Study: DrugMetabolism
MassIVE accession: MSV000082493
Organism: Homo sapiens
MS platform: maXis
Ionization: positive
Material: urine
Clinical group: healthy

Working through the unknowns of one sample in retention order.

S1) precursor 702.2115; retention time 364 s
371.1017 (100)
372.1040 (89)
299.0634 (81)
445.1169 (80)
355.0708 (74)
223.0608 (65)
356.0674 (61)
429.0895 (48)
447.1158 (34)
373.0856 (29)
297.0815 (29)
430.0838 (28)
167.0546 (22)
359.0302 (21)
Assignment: Likely siloxane background ion.

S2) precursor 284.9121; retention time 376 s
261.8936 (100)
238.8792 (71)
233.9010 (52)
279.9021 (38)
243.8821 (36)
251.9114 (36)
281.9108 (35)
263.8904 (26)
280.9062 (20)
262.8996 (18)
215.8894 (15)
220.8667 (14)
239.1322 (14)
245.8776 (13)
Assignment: Likely inorganic or metal-containing ion. This scan alone may not settle the call.

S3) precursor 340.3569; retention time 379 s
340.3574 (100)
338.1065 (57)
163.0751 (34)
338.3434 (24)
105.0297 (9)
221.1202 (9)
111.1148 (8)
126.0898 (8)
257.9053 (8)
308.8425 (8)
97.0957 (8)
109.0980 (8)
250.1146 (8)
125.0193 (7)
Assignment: Tentative composition C22H46NO+. This scan alone may not settle the call.

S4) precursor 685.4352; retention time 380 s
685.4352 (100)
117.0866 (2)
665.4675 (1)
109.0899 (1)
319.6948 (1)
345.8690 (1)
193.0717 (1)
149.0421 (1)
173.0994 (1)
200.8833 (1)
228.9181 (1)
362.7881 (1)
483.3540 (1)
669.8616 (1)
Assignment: Ion formula C42H63NaO4P+; adduct and structure open. Another ion of the same compound would help confirm this.

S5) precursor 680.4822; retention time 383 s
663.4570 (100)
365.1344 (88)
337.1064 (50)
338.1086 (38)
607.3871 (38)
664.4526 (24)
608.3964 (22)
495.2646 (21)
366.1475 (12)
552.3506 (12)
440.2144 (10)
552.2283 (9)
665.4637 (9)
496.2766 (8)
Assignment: Tentative composition C42H67NO4P+. This scan alone may not settle the call.
Assigned peaks: 664.4526: C41H63NO4P+ (CH4 lost) | 663.4570: C42H64O4P+ (NH3 lost) | 607.3871: C38H56O4P+ (C4H11N lost) | 495.2646: C30H40O4P+ (C12H27N lost)

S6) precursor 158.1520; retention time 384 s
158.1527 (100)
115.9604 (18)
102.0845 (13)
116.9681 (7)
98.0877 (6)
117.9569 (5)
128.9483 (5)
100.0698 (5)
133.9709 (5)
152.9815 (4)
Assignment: Likely inorganic or metal-containing ion. This scan alone may not settle the call.

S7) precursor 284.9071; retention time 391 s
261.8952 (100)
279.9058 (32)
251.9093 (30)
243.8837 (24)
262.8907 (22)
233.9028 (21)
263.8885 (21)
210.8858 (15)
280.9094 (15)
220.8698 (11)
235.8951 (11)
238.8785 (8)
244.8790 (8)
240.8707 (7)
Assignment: Likely inorganic or metal-containing ion.

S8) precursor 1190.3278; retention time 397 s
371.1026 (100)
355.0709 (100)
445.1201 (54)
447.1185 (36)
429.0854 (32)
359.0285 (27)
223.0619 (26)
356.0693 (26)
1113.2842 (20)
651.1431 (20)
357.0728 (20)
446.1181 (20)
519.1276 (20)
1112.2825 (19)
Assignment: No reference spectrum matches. No formula scored well. Precursor loses C6H6 to 1112.2825.
